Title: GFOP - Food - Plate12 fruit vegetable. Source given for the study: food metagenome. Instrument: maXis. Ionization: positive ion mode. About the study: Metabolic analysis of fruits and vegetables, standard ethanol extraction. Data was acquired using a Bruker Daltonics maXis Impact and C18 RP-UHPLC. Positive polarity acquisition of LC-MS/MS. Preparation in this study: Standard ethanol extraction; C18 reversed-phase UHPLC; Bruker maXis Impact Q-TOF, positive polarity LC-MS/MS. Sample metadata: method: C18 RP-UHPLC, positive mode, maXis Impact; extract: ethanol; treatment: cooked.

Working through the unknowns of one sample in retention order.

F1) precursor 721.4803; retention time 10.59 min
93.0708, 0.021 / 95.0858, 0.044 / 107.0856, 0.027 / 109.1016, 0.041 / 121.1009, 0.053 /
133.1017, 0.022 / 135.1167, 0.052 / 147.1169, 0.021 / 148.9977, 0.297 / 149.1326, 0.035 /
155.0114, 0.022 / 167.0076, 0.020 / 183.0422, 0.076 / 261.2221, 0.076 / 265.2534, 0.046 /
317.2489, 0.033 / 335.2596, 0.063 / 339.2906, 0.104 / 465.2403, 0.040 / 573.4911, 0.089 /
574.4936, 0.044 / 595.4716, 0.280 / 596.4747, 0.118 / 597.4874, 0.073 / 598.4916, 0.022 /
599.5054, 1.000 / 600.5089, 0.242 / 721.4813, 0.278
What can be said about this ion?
Best ion formula, uncertain: C39H71NaO8P+.

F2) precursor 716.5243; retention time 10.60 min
81.0700, 0.026 / 95.0865, 0.030 / 107.0834, 0.029 / 109.1022, 0.032 / 121.1020, 0.049 C9H13+ /
135.1175, 0.042 C10H15+ / 148.9982, 0.479 / 149.1332, 0.022 / 167.0087, 0.054 / 183.0419, 0.058 C5H12O5P+ /
239.2377, 0.063 C16H31O+ / 261.2232, 0.049 / 313.2744, 0.034 / 317.2526, 0.024 / 335.1874, 0.022 /
335.2567, 0.044 C21H35O3+ / 443.2540, 0.027 / 461.2571, 0.024 / 465.2383, 0.068 / 573.4907, 1.000 C37H65O4+ /
574.4911, 0.324 / 575.4979, 0.074 / 595.4719, 0.553 C32H68O7P+ / 596.4781, 0.055 / 613.4747, 0.030 /
713.4836, 0.076 / 713.9963, 0.050
Identity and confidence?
Tentatively CCC=CCC=CCC=CCCCCCCCC(=O)OC(COC(=O)CCCCCCCCCCCCCCC)COP(=O)(O)OCC or a related isomer (C39H71O8P, [M+NH4]+).
Chance of each structure for C39H71O8P [M+NH4]+: CCC=CCC=CCC=CCCCCCCCC(=O)OC(COC(=O)CCCCCCCCCCCCCCC)COP(=O)(O)OCC: 0.66; other: 0.34

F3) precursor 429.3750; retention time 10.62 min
137.0958, 0.073 C9H13O+ / 149.0976, 0.091 / 163.1132, 0.277 / 165.0917, 1.000 C10H13O2+ / 166.0938, 0.079 /
173.1341, 0.051 / 175.1135, 0.118 / 177.0896, 0.142 / 177.1255, 0.059 / 191.1081, 0.192 /
205.1220, 0.213 C13H17O2+ / 215.1442, 0.046 C15H19O+ / 219.1387, 0.087 C14H19O2+ / 229.1605, 0.051 / 289.2102, 0.055 /
427.2984, 0.059 / 429.3752, 0.250 C29H49O2+ precursor
Best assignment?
Ion formula C29H49O2+; adduct and structure open. Likely class: Prenol lipids. This scan alone may not settle the call.
Chance of each structure for C29H48O2 [M+H]+: C=C(C)CCCC(C)CCCC(C)CCCC1(C)CCc2c(C)c(O)c(C)c(C)c2O1: 0.30; C=C(C)C(CCC(C)CCCC(C)C)CCC1(C)CCc2c(C)c(O)c(C)c(C)c2O1: 0.03; other: 0.67

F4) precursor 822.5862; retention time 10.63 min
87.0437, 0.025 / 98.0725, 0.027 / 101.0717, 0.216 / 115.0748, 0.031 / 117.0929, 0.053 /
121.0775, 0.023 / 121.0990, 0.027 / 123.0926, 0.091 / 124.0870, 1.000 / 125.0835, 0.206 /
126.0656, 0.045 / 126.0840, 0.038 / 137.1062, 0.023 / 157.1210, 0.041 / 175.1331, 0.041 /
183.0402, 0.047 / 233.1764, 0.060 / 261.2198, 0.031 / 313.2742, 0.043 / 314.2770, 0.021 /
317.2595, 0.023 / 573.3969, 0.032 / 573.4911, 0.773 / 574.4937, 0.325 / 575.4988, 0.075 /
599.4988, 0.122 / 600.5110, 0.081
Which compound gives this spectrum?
By mass alone: 123.0926 C7H11N2+, 101.0717 C4H9N2O+. Formula: undetermined. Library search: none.

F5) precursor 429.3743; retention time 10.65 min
135.1168, 0.040 C10H15+ / 137.0966, 0.037 / 149.0980, 0.082 / 151.0752, 0.042 C9H11O2+ / 162.1009, 0.034 /
163.1130, 0.180 / 165.0918, 1.000 C10H13O2+ / 166.0938, 0.105 / 167.0723, 0.024 / 167.0978, 0.025 /
175.1118, 0.096 C12H15O+ / 177.0906, 0.124 C11H13O2+ / 177.1299, 0.029 / 178.0984, 0.027 / 187.1119, 0.041 C13H15O+ /
191.1090, 0.166 / 201.1280, 0.030 / 203.1115, 0.028 / 205.1238, 0.212 / 206.1292, 0.042 /
215.1442, 0.030 / 219.1403, 0.073 / 233.1552, 0.062 / 247.1733, 0.033 / 275.2085, 0.033 /
289.2061, 0.038 / 401.3462, 0.026 / 429.3717, 0.254 C29H49O2+ precursor
Annotation?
Ion formula C29H49O2+; adduct and structure open. This scan alone may not settle the call.
Chance of each structure for C29H48O2 [M+H]+: C=C(C)CCCC(C)CCCC(C)CCCC1(C)CCc2c(C)c(O)c(C)c(C)c2O1: 0.30; C=C(C)C(CCC(C)CCCC(C)C)CCC1(C)CCc2c(C)c(O)c(C)c(C)c2O1: 0.03; other: 0.67

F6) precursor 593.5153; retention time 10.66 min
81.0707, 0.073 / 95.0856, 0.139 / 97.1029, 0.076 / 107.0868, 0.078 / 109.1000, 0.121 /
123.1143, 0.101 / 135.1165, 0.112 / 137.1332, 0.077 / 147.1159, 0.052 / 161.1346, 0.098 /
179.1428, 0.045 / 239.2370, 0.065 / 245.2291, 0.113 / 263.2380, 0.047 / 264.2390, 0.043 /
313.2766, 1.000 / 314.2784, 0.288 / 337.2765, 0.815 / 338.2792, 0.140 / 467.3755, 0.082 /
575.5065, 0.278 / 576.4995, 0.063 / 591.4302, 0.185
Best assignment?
Best ion formula, uncertain: C37H69O5+. This ion alone may not settle the call.

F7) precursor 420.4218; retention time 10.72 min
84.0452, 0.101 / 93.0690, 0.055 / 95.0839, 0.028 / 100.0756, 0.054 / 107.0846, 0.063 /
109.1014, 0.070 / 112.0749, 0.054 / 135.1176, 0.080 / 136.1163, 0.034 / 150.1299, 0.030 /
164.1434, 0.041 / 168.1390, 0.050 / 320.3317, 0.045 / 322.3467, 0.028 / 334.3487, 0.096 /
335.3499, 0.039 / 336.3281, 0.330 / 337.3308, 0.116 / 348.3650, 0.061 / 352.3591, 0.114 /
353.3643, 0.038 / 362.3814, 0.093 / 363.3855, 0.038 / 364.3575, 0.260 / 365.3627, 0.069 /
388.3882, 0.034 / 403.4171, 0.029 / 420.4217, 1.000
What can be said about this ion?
Mass differences fit C4H8 to 364.3575, C5H8 to 352.3591. By mass alone: 168.1390 C10H18NO+, 164.1434 C11H18N+, 135.1176 C10H15+, 109.1014 C8H13+, 84.0452 C4H6NO+. Possible markers: 84.0452 (glutamate or glutamine fragment). Formula: undetermined. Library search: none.

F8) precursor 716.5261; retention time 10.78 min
81.0715, 0.024 / 93.0710, 0.026 / 95.0861, 0.030 / 109.1017, 0.038 / 118.0868, 0.023 /
121.1019, 0.039 / 123.1190, 0.034 / 135.1149, 0.020 / 148.9974, 0.516 / 167.0077, 0.046 /
183.0444, 0.038 / 239.2394, 0.043 / 243.2144, 0.021 / 261.2209, 0.047 C18H29O+ / 313.2769, 0.045 /
335.2582, 0.047 C21H35O3+ / 443.2524, 0.029 / 465.2380, 0.078 / 573.4893, 1.000 C37H65O4+ / 574.4927, 0.347 /
575.4986, 0.077 / 595.3923, 0.025 / 595.4718, 0.610 C32H68O7P+ / 596.4753, 0.054 / 613.4838, 0.032 /
617.4630, 0.024 / 713.4933, 0.022 / 713.9997, 0.021
Identity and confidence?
Best ion formula, uncertain: C39H75NO8P+.

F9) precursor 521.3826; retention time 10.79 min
127.1108, 0.075 C8H15O+ / 155.1429, 0.103 C10H19O+ / 271.1881, 0.059 C13H28NaO4+ / 299.2231, 0.280 C17H31O4+ / 321.2025, 0.145 C17H30NaO4+ /
327.2539, 0.292 C19H35O4+ / 355.2828, 0.189 / 356.2910, 0.114 / 377.2700, 0.056 / 383.3169, 0.364 C23H43O4+ /
384.3180, 0.109 / 405.2993, 0.172 C23H42NaO4+ / 519.4788, 0.729 / 521.3835, 1.000 C29H54NaO6+ precursor
Identity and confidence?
Ion formula C29H54NaO6+; adduct and structure open. Likely class: Glycerolipids.

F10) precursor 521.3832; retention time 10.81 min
127.1119, 0.067 C8H15O+ / 155.1420, 0.049 C10H19O+ / 183.1765, 0.076 / 270.3108, 0.070 / 271.1929, 0.059 /
293.1662, 0.051 / 299.2235, 0.279 C17H31O4+ / 321.1999, 0.068 / 327.2543, 0.085 C19H35O4+ / 355.2859, 0.102 C21H39O4+ /
356.2876, 0.043 / 383.3179, 0.189 C23H43O4+ / 384.3215, 0.101 / 405.2986, 0.106 C23H42NaO4+ / 406.2921, 0.043 /
412.3444, 0.042 / 519.4807, 0.579 / 521.3821, 1.000 C29H54NaO6+ precursor
What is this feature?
Ion formula C29H54NaO6+; adduct and structure open. Likely class: Glycerolipids.

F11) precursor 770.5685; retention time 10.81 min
95.0866, 0.032 / 121.1017, 0.050 C9H13+ / 133.1023, 0.029 / 135.1172, 0.039 / 148.9973, 0.146 /
149.1326, 0.039 / 155.0117, 0.029 / 183.0413, 0.130 C5H12O5P+ / 184.0724, 0.122 C5H15NO4P+ / 195.0012, 0.045 /
201.0513, 0.038 / 265.2521, 0.048 C18H33O+ / 335.2595, 0.071 C21H35O3+ / 336.2623, 0.037 / 339.2894, 0.077 C21H39O3+ /
447.2928, 0.040 / 465.2282, 0.029 / 573.4884, 0.247 C37H65O4+ / 574.4917, 0.078 / 597.4860, 0.035 /
599.5053, 1.000 C39H67O4+ / 600.5107, 0.431 / 601.5198, 0.086 C39H69O4+ / 625.5168, 0.166 / 626.5251, 0.092 C37H73NO4P+ /
647.5057, 0.139 C39H70NO4P+• / 648.5117, 0.044 / 770.5784, 0.077 C43H81NO8P+ precursor
What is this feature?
Best ion formula, uncertain: C43H81NO8P+.

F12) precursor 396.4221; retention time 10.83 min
172.1694, 0.015 C10H22NO+ / 200.2031, 0.109 / 228.2328, 0.077 C14H30NO+ / 256.2645, 0.023 C16H34NO+ / 396.4214, 1.000 C26H54NO+ precursor
Identity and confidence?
Ion formula C26H54NO+; adduct and structure open.

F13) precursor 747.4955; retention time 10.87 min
95.0862, 0.061 C7H11+ / 121.1016, 0.077 C9H13+ / 135.1163, 0.059 C10H15+ / 148.9982, 1.000 C2H7NaO4P+ / 149.1318, 0.035 /
167.0086, 0.112 C2H9NaO5P+ / 183.0419, 0.071 / 261.2199, 0.046 / 265.2531, 0.031 / 313.2760, 0.045 /
335.2537, 0.039 / 465.2400, 0.112 / 466.2414, 0.038 / 469.2719, 0.058 / 573.4904, 0.375 C37H65O4+ /
574.4979, 0.201 C37H66O4+• / 575.4975, 0.054 / 576.5096, 0.033 / 599.5051, 0.328 C39H67O4+ / 600.5120, 0.121 /
601.5092, 0.073 / 621.4874, 0.757 / 622.4911, 0.316 / 623.4966, 0.108 / 625.5215, 0.389 /
626.5219, 0.131 C39H71NaO4+• / 745.4815, 0.045 / 747.4954, 0.859 C41H73NaO8P+ precursor
Best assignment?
[M+Na]+ of C41H73O8P; probably CCCCCC=CCC=CCCCCCCCC(=O)OCC(COP(=O)(O)OCC)OC(=O)CCCCCCCC=CCC=CCCCCC or a near isomer. Likely class: Glycerophospholipids.
Chance of each structure for C41H73O8P [M+Na]+: CCCCCC=CCC=CCCCCCCCC(=O)OCC(COP(=O)(O)OCC)OC(=O)CCCCCCCC=CCC=CCCCCC: 0.34; CCCCCC=CCC=CCC=CCC=CCCCC(=O)OC(COC(=O)CCCCCCCCCCCCCCC)COP(=O)(O)OCC: 0.12; CCC=CCC=CCC=CCC=CCCC(=O)OC(COC(=O)CCCCCCCCCCCCCCCCCCC)COP(=O)(O)OCC: 0.06; other: 0.48

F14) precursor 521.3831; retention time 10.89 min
71.0865, 0.015 C5H11+ / 99.0804, 0.054 C6H11O+ / 109.1046, 0.021 / 239.2380, 0.025 C16H31O+ / 243.1599, 0.277 C13H23O4+ /
244.1653, 0.062 / 262.2543, 0.015 / 265.1434, 0.114 C15H21O4+ / 271.1792, 0.016 / 383.3162, 0.139 C23H43O4+ /
384.3229, 0.074 / 405.3018, 0.059 / 411.3488, 0.216 C25H47O4+ / 412.3547, 0.096 / 433.3315, 0.108 /
434.3348, 0.021 / 519.4829, 0.027 / 521.3831, 1.000 C29H54NaO6+ precursor
What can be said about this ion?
Best ion formula, uncertain: C29H54NaO6+.

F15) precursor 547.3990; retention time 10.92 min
99.0800, 0.027 C6H11O+ / 243.1593, 0.125 C13H23O4+ / 244.1665, 0.020 / 265.1423, 0.050 / 265.2530, 0.014 C18H33O+ /
381.3051, 0.012 / 409.3323, 0.070 C25H45O4+ / 410.3398, 0.014 / 411.3426, 0.016 C23H48NaO4+ / 431.3130, 0.022 C25H44NaO4+ /
432.3160, 0.020 / 437.3648, 0.142 C27H49O4+ / 438.3669, 0.039 / 459.3451, 0.056 / 460.3492, 0.022 /
494.0136, 0.029 / 545.3673, 0.019 / 545.4875, 0.012 / 547.3992, 1.000 C31H56NaO6+ precursor
Best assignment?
Best ion formula, uncertain: C31H56NaO6+.
